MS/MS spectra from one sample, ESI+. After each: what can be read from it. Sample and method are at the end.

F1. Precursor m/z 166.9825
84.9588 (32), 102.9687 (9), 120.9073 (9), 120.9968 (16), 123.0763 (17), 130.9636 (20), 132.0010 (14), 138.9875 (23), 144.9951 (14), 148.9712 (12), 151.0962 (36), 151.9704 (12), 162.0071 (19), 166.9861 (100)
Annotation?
Likely inorganic or metal-containing ion. This scan alone may not settle the call. Elutes at 1.0 min.

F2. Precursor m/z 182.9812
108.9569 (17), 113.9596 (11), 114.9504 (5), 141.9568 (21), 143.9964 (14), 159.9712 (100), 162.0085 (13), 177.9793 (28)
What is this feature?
Likely inorganic or metal-containing ion. This scan alone may not settle the call. Elutes at 1.0 min.

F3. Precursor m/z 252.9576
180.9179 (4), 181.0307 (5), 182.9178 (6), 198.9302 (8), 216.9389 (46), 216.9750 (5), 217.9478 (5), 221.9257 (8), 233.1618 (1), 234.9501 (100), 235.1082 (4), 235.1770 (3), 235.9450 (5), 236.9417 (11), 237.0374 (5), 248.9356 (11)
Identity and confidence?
Likely inorganic or metal-containing ion. Elutes at 1.1 min.

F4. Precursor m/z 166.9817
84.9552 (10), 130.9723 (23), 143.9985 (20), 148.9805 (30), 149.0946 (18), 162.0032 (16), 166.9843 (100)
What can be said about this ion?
Likely inorganic or metal-containing ion. This scan alone may not settle the call. Elutes at 1.1 min.

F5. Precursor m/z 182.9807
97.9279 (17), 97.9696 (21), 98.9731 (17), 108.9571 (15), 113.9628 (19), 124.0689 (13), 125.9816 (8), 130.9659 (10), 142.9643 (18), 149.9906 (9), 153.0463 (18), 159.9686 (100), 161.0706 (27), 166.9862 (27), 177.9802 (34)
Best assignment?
Likely inorganic or metal-containing ion. This scan alone may not settle the call. Elutes at 1.1 min.

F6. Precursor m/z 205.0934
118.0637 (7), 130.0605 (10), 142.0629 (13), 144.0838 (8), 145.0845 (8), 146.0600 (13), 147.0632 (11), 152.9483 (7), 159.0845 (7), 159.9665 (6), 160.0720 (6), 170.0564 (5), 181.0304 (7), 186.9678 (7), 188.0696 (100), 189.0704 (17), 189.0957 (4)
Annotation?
Neutral losses: C2H5NO2 to 130.0605. Ranked ion formulas (unconfirmed): C9H12F3N2+, score 0.17. Elutes at 1.1 min.

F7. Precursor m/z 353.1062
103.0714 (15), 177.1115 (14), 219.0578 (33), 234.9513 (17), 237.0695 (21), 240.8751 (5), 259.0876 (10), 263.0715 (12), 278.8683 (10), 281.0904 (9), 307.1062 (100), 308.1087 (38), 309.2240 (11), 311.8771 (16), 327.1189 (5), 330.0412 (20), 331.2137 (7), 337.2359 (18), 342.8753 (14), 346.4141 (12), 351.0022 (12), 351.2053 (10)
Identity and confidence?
Ranked ion formulas (unconfirmed): C19H18N2O3P+, score 0.18. Elutes at 1.1 min.

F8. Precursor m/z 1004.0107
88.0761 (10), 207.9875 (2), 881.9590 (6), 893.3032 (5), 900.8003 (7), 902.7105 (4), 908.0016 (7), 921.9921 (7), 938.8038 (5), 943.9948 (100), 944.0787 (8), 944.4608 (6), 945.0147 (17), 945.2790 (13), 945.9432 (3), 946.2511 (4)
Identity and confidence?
Neutral losses: C2H4O2 to 943.9948. By mass alone: 88.0761 C4H10NO+. Elutes at 1.2 min.

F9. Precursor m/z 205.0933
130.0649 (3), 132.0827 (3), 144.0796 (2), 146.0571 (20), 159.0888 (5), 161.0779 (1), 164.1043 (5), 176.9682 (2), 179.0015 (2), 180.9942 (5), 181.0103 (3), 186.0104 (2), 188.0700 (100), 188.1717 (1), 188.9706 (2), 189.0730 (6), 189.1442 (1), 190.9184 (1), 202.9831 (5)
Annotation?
Ranked ion formulas (unconfirmed): C9H12F3N2+, score 0.20. Elutes at 1.3 min.

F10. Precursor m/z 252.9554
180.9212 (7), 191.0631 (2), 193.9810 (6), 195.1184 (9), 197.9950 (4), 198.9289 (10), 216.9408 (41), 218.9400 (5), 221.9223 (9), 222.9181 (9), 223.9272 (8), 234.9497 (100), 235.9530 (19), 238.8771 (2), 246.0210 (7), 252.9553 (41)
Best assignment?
Likely inorganic or metal-containing ion. Elutes at 1.3 min.

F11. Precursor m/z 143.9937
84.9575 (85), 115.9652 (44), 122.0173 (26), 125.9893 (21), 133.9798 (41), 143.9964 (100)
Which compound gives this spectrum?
Likely inorganic or metal-containing ion. This scan alone may not settle the call. Elutes at 1.3 min.

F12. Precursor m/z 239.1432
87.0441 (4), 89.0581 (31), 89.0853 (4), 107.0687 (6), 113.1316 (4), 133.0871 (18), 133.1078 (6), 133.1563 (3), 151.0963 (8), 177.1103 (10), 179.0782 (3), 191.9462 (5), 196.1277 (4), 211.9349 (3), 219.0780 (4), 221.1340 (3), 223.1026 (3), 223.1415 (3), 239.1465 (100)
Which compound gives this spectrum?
Neutral losses: H2O to 221.1340. By mass alone: 113.1316 C8H17+, 107.0687 C4H11O3+, 89.0581 C4H9O2+. Often a marker: 89.0581 (polyethylene glycol unit); isomers are possible. Ranked ion formulas (unconfirmed): C10H24O4P+, score 0.36. Elutes at 1.5 min.

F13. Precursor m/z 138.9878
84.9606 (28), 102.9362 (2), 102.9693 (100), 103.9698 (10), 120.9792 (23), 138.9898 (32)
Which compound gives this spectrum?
Likely inorganic or metal-containing ion. This scan alone may not settle the call. Elutes at 1.5 min.

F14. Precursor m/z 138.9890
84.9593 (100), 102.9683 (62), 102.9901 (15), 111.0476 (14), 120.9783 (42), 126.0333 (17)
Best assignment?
Probably not a sample metabolite as such: calcium adduct ion, CaCH7O5+. Elutes at 1.5 min.

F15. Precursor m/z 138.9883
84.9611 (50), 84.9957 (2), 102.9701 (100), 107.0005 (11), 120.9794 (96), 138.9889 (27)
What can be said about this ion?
Likely inorganic or metal-containing ion. This scan alone may not settle the call. Elutes at 1.5 min.

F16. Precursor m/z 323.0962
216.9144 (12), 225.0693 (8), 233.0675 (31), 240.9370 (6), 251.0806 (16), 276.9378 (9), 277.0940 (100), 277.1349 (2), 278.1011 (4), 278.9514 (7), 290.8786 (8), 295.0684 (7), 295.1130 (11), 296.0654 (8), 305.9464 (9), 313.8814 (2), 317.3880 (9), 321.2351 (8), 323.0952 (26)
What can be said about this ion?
Ranked ion formulas (unconfirmed): C12H19O10+, score 0.15; C13H15N4O6+, score 0.08. Elutes at 1.5 min.

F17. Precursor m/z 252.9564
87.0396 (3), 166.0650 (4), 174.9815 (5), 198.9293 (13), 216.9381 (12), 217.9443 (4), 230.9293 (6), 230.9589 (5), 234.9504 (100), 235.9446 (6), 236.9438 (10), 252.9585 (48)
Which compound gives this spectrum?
Likely inorganic or metal-containing ion. Elutes at 1.6 min.

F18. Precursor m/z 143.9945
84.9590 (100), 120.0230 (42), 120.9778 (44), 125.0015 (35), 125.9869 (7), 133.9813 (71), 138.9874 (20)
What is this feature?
Likely inorganic or metal-containing ion. This scan alone may not settle the call. Elutes at 1.6 min.

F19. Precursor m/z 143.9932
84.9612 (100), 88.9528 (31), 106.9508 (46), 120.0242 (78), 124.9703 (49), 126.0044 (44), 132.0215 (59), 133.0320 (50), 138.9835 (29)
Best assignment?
Likely inorganic or metal-containing ion. This scan alone may not settle the call. Elutes at 1.6 min.

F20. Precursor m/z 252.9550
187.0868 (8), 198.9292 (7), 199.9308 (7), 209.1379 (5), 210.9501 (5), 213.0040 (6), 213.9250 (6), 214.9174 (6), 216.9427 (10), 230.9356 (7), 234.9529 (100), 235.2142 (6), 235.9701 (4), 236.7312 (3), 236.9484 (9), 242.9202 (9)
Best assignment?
Likely inorganic or metal-containing ion. Elutes at 1.6 min.

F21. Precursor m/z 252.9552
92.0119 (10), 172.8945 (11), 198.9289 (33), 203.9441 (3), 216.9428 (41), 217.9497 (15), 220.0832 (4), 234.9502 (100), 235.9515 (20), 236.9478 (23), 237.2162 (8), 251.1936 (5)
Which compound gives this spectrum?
Likely inorganic or metal-containing ion. Elutes at 1.6 min.

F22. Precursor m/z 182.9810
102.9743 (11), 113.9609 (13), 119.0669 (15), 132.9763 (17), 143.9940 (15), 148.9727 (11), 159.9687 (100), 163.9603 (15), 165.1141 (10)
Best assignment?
Likely inorganic or metal-containing ion. This scan alone may not settle the call. Elutes at 1.6 min.

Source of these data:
Organism or sample type: Homo sapiens
Mass spectrometer: maXis
Study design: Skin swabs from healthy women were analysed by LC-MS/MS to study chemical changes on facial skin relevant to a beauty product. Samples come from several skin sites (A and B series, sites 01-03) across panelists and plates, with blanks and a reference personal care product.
This injection: extract: ethanol-water 1:1; clinical group: healthy; method: C18 reverse phase, ESI positive, maXis; material: facial skin swab
Project: Shiseido skin samples
Keywords: skin, beauty products
Accession: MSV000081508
